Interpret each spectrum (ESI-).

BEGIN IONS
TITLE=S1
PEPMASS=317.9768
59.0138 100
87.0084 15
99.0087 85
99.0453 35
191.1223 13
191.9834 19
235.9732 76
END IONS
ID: Reads as salt cluster ion (C6H11NO8PNaK-). Estimated probability 0.84. The spectrum may be mixed. Retention 70 s. Energy setting: 30.

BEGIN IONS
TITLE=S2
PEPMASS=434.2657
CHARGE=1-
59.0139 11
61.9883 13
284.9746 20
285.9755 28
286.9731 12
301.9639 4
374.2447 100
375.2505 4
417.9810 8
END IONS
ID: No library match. Candidate ion formulas, none certain: C23H36N3O5- 0.52. Assuming C23H36N3O5-: assigned ions: 374.2447 C21H32N3O3-, 59.0139 C2H3O2-. Mass differences fit C2H4O2 to 374.2447. Retention 70 s. Energy setting: 30.

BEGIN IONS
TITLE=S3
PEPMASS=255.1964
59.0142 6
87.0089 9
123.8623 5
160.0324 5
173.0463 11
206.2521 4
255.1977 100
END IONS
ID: Composition C15H27O3-; not identified further. A better scan would help confirm this. The spectrum may be mixed. Retention 70 s. Energy setting: 30.

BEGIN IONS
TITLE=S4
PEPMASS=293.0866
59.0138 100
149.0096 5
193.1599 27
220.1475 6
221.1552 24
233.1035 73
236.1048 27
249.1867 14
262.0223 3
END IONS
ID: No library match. No confident formula. The spectrum may be mixed. Retention 70 s. Energy setting: 30.

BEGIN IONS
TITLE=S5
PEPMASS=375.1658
59.0138 100 C2H3O2-
87.0089 47 C3H3O3-
143.0715 15 C7H11O3-
217.0035 45
225.0093 14
282.9949 19
293.0714 25
315.1456 32 C15H23O7-
357.0120 19
359.0140 54
END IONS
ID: Tentative composition C17H27O9-. Estimated probability 0.81. The spectrum may be mixed. Retention 70 s. Energy setting: 30.

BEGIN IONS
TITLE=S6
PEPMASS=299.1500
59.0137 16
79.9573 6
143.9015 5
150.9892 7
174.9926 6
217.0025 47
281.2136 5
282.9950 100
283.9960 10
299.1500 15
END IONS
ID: Tentative composition C15H23O6-. Another ion of the same compound would help confirm this. The spectrum may be mixed. Retention 70 s. Energy setting: 30.

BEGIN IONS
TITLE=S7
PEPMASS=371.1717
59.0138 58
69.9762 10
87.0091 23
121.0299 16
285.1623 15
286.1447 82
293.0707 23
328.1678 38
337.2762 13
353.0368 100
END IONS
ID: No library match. No confident formula. Retention 70 s. Energy setting: 30.

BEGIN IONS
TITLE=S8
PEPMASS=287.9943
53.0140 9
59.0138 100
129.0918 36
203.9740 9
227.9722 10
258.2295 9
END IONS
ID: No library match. No confident formula. Retention 70 s. Energy setting: 30.

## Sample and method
Organism: Caenorhabditis elegans
MS platform: Thermo Orbitrap ID-X Tribrid
Time: day 1 adult
Material: whole worms (day 1 adults)
Genotype: osm-8(dr170) mutant
Method: negative mode lipidomics, C18
Medium: NGM plates with OP50, 51 mM NaCl
Run details: sample source: C.Elegans tissue
Dataset: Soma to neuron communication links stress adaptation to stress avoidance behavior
